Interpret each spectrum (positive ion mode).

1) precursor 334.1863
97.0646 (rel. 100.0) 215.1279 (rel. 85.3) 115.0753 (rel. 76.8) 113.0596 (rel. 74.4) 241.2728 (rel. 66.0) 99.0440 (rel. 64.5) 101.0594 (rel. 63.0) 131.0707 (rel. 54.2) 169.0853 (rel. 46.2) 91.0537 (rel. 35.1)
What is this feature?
Likely formula C15H24O7 ([M+NH4]+, ion C15H28NO7+). This scan alone may not settle the call. Estimated probability 0.74. tR 6.5 min.
Peaks: m/z 91.0537 C7H7+; m/z 97.0646 C6H9O+; m/z 99.0440 C5H7O2+; m/z 101.0594 C5H9O2+; m/z 113.0596 C6H9O2+; m/z 115.0753 C6H11O2+; m/z 131.0707 C6H11O3+; m/z 169.0853 C9H13O3+ loss of C6H15NO4; m/z 215.1279 C11H19O4+ loss of C4H9NO3

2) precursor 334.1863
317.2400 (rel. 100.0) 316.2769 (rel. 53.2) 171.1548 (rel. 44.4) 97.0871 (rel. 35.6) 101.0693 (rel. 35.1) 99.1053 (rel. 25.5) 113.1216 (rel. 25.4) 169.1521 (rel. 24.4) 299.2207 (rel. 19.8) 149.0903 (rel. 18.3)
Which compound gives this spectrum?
The ion is C15H28NO7+. This scan alone may not settle the call. Much of the strong signal is not assigned to this ion. tR 6.5 min.

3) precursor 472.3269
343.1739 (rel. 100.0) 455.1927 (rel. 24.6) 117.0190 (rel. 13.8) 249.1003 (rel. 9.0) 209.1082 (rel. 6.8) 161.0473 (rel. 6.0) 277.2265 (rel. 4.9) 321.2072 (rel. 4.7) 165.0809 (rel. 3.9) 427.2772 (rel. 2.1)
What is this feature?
The ion is C25H46NO7+. This scan alone may not settle the call. tR 6.5 min.

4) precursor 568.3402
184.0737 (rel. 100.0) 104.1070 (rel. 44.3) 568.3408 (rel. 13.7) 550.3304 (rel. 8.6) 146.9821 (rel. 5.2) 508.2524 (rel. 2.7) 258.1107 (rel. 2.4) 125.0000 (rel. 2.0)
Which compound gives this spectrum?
Probably LPC 22:6, C30H50NO7P, as [M+H]+. Estimated probability 0.83. tR 6.6 min.
Peaks: m/z 104.1070 C5H14NO+; m/z 184.0737 C5H15NO4P+; m/z 550.3304 C30H49NO6P+ loss of H2O; m/z 568.3408 C30H51NO7P+ (precursor)

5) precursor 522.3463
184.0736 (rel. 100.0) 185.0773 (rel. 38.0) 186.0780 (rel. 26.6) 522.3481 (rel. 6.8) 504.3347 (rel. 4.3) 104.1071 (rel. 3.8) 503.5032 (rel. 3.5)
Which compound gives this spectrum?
A weak lead: LPC 18:2, C26H50NO7P, [M+H]+. The selected precursor is its M+2 isotope peak. Estimated probability 0.68. tR 6.7 min.

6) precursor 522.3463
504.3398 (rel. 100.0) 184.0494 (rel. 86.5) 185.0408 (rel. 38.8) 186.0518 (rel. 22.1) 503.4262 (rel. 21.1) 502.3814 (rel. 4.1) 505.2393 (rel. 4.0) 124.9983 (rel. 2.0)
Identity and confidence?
Ion formula probably C26H51NO7P+. The selected precursor is its M+2 isotope peak. tR 6.7 min.

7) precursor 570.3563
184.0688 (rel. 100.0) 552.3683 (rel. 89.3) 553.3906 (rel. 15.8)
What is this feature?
Ion formula probably C30H53NO7P+. This scan alone may not settle the call. Much of the strong signal is not assigned to this ion. tR 6.8 min.

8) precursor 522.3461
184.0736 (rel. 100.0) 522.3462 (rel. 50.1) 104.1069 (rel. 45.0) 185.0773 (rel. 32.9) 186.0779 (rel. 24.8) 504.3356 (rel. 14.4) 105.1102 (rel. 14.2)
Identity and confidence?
Probably LPC 18:2, C26H50NO7P, as [M+H]+. The selected precursor is its M+2 isotope peak. Estimated probability 0.77. tR 6.8 min.

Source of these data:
Sample origin: Homo sapiens
Instrument: LTQ Velos ETD
This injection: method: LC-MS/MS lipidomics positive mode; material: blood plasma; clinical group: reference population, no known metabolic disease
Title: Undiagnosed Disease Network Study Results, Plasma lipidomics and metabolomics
